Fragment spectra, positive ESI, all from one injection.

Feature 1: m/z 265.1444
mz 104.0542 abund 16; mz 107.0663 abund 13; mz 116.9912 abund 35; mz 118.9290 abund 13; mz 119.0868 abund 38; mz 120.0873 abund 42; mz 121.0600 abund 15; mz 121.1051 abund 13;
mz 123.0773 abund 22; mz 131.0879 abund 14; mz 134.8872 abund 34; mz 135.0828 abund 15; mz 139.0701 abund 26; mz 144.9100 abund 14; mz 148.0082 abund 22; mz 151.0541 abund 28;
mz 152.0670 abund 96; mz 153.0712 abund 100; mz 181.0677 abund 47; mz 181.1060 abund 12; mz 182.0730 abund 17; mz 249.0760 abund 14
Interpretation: Neutral losses: C6H10O4 to 119.0868. Tentative composition C15H21O4+. This scan alone may not settle the call. Some main peaks are unassigned, so the spectrum may be mixed. tR 1614 s.

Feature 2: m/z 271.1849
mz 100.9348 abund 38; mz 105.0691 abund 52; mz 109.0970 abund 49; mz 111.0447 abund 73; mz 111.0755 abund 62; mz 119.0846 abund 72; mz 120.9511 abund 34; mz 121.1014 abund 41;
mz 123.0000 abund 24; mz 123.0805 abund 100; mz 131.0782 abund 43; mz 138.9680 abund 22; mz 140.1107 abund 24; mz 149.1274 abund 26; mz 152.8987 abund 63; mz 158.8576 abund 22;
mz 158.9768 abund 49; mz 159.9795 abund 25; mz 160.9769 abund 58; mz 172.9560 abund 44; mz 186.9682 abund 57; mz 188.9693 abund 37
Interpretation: Fragments with one fitting formula: 121.1014 C9H13+. tR 1615 s.

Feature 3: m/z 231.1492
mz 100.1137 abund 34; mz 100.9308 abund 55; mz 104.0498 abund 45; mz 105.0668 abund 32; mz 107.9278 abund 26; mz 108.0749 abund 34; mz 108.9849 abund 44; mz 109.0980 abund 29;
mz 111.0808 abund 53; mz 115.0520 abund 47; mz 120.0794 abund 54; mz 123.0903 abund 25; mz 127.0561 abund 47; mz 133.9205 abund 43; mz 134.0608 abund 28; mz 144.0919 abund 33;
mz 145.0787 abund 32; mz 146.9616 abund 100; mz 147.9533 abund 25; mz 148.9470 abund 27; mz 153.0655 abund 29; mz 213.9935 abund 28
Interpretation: Fragments with one fitting formula: 111.0808 C7H11O+, 104.0498 C7H6N+. tR 1617 s.

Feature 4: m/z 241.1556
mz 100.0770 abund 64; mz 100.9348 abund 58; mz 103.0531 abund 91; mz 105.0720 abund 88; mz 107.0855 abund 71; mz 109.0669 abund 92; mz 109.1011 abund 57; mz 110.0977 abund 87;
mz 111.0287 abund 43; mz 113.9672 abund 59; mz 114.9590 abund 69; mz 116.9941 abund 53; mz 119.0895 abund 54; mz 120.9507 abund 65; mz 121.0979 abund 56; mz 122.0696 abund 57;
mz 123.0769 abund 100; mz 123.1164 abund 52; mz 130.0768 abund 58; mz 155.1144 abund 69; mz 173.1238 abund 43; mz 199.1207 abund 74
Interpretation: Tentative composition C12H21N2O3+. This scan alone may not settle the call. Some main peaks are unassigned, so the spectrum may be mixed. tR 1618 s.

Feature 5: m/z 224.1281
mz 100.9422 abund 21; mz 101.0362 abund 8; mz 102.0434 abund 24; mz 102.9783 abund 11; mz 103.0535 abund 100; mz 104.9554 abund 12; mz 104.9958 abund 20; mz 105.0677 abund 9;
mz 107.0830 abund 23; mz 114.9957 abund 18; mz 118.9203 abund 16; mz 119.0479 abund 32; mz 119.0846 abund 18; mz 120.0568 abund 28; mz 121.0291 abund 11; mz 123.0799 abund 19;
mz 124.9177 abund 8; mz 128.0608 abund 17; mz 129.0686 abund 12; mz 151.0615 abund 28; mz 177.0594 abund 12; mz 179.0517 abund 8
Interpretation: Fragments: 119.0846 C9H11+, 103.0535 C8H7+. Composition C12H18NO3+; not identified further. tR 1626 s.

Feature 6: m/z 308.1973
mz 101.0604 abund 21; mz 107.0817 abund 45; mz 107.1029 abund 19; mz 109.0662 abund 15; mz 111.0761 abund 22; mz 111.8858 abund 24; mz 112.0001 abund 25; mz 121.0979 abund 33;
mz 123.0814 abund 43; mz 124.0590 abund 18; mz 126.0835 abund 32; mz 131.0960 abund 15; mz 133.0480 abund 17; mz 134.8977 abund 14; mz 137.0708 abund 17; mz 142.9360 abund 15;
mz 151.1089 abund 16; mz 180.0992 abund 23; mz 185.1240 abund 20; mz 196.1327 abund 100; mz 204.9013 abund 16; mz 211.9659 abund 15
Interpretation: Tentative composition C16H26N3O3+. Some main peaks are unassigned, so the spectrum may be mixed. tR 1628 s.

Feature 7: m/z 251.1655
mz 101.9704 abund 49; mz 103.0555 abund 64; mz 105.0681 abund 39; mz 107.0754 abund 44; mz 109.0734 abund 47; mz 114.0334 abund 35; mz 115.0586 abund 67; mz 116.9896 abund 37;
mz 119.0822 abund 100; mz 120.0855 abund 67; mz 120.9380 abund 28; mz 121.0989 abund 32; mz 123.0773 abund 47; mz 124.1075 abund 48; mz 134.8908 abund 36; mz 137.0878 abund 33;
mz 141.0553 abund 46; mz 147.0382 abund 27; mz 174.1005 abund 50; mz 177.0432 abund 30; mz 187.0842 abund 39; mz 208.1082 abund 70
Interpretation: Unassigned. tR 1632 s.

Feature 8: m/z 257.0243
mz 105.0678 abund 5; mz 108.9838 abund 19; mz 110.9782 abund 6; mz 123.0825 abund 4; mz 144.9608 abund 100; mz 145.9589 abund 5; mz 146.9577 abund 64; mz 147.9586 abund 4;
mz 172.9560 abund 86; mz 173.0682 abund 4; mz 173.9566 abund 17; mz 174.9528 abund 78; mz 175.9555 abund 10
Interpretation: Likely inorganic or metal-containing ion. tR 1635 s.

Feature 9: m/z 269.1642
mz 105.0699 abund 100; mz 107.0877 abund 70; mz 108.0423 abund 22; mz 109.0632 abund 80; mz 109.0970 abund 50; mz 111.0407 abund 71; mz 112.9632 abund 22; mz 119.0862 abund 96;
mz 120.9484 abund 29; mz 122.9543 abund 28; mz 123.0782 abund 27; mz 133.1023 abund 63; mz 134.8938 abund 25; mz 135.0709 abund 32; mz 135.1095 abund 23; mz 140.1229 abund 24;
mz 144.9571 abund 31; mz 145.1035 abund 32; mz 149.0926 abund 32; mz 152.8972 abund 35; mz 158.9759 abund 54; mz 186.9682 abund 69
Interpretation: Fragments with one fitting formula: 149.0926 C5H13N2O3+, 105.0699 C8H9+. tR 1641 s.

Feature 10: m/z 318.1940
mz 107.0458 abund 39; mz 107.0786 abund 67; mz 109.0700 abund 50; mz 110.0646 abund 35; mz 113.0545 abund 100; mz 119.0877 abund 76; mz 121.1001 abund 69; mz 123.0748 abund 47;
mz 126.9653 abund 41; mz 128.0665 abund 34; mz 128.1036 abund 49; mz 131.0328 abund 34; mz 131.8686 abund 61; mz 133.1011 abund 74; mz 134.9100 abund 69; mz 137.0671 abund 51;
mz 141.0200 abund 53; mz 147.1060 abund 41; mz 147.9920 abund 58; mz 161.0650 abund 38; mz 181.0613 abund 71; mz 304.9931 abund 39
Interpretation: Fragments with one fitting formula: 133.1011 C10H13+. tR 1642 s.

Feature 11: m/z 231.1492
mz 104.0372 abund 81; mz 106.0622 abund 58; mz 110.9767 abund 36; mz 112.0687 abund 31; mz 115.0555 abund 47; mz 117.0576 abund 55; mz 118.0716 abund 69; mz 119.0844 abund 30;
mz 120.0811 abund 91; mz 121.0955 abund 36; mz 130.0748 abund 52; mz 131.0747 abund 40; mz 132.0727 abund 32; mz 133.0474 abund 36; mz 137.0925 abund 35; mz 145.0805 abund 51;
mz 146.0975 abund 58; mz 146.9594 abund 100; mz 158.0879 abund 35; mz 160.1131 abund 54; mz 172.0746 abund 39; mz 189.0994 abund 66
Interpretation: Neutral losses: C3H9N to 172.0746. Tentative composition C14H19N2O+. Some main peaks are unassigned, so the spectrum may be mixed. tR 1644 s.

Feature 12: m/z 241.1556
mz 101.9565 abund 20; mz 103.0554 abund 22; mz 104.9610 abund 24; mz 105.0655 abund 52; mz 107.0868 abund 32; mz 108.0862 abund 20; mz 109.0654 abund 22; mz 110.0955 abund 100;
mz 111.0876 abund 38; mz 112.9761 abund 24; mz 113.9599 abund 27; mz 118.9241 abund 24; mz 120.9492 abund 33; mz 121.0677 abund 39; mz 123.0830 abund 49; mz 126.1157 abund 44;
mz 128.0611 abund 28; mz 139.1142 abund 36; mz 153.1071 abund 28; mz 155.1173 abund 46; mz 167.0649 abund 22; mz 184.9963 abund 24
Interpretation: Tentative composition C12H21N2O3+. This scan alone may not settle the call. Some main peaks are unassigned, so the spectrum may be mixed. tR 1645 s.

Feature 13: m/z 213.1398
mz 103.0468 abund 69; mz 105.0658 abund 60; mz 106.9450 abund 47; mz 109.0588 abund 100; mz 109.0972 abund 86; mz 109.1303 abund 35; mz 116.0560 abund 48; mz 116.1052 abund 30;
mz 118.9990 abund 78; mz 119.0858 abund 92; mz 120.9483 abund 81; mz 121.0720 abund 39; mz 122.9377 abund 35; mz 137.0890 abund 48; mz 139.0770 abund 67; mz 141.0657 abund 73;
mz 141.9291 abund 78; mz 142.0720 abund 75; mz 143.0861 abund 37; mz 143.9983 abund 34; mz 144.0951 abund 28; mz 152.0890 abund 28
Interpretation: Fragments with one fitting formula: 119.0858 C9H11+. tR 1646 s.

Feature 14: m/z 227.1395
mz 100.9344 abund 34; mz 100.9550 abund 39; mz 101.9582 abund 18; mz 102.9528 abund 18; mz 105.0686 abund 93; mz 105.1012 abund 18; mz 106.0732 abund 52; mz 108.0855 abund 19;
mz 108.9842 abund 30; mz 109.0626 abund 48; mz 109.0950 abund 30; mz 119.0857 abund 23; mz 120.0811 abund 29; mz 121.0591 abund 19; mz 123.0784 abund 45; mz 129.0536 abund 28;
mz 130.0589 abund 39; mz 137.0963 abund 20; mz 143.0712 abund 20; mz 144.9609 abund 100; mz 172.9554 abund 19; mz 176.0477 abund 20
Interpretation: Tentative composition C11H19N2O3+. This ion alone may not settle the call. Some main peaks are unassigned, so the spectrum may be mixed. tR 1649 s.

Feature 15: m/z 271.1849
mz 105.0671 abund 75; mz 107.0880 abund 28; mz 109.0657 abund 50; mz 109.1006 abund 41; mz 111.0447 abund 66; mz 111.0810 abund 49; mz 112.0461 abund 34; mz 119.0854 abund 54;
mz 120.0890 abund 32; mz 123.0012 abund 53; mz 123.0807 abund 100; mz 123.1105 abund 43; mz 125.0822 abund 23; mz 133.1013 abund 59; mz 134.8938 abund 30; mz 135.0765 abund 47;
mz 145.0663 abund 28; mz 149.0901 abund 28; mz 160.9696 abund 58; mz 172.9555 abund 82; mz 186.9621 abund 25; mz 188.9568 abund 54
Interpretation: Fragments with one fitting formula: 111.0810 C7H11O+, 109.1006 C8H13+. tR 1650 s.

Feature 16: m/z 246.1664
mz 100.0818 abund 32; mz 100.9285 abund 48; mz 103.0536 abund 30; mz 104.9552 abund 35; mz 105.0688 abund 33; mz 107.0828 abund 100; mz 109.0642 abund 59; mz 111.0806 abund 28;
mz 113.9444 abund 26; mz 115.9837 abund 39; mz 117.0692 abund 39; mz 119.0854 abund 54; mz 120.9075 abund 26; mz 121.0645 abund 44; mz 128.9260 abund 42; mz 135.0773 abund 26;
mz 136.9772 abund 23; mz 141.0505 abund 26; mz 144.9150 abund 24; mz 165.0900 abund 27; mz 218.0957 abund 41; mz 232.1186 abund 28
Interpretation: No confident match or formula. tR 1652 s.

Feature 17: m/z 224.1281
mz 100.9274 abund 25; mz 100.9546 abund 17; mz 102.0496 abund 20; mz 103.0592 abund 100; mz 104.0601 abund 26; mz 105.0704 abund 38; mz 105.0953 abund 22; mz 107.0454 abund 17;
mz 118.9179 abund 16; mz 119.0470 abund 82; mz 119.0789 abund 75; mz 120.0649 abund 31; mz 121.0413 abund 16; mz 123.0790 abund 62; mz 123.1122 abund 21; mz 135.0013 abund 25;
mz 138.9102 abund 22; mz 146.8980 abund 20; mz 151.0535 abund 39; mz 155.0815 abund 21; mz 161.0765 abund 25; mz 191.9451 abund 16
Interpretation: Main product ions: 120.0649 C4H10NO3+, 105.0704 C8H9+. Tentative composition C12H18NO3+. Some main peaks are unassigned, so the spectrum may be mixed. tR 1653 s.

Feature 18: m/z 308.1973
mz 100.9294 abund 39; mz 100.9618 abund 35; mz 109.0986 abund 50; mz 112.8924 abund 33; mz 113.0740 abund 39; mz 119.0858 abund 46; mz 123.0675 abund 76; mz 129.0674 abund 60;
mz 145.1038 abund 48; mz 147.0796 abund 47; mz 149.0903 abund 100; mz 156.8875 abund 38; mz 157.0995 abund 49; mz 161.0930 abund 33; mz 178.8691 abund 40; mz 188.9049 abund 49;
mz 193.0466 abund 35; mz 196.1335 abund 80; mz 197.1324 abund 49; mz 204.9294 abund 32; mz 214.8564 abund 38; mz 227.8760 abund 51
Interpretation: Fragments with one fitting formula: 119.0858 C9H11+. tR 1654 s.

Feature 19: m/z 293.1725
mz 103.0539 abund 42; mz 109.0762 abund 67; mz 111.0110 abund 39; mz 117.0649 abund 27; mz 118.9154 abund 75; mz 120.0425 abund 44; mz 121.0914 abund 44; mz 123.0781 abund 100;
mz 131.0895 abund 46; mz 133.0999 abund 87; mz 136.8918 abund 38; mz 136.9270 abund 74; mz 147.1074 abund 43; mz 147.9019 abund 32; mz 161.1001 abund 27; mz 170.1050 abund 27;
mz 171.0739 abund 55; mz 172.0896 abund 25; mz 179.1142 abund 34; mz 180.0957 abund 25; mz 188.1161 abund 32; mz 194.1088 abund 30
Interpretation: Fragments with one fitting formula: 109.0762 C6H9N2+, 103.0539 C8H7+. tR 1655 s.

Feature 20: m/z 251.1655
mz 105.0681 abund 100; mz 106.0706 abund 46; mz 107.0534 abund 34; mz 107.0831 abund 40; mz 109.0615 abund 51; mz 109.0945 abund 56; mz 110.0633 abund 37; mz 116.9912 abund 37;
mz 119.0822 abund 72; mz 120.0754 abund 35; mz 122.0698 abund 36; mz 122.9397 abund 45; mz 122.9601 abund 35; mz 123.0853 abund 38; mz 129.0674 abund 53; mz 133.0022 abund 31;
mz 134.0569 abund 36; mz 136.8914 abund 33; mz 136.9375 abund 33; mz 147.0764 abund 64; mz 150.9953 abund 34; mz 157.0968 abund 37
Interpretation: Unassigned. tR 1659 s.

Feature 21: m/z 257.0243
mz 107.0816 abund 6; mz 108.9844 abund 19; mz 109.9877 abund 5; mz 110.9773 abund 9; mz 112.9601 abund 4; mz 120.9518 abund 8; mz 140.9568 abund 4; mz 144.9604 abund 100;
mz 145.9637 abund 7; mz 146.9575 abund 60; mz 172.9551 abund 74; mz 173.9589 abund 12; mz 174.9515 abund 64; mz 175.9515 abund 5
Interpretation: Likely inorganic or metal-containing ion. tR 1662 s.

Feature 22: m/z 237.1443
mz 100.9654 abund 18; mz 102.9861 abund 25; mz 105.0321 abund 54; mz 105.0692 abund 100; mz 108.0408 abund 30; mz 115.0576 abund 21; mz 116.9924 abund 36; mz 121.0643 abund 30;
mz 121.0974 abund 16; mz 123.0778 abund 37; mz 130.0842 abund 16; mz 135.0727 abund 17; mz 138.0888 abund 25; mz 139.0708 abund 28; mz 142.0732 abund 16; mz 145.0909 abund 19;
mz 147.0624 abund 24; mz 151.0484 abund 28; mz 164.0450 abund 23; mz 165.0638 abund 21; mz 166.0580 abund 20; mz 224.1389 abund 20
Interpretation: Fragments with one fitting formula: 121.0974 C4H13N2O2+. tR 1663 s.

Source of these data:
MS platform: 6530 QTOF/MS
This injection: run type: blank
Title: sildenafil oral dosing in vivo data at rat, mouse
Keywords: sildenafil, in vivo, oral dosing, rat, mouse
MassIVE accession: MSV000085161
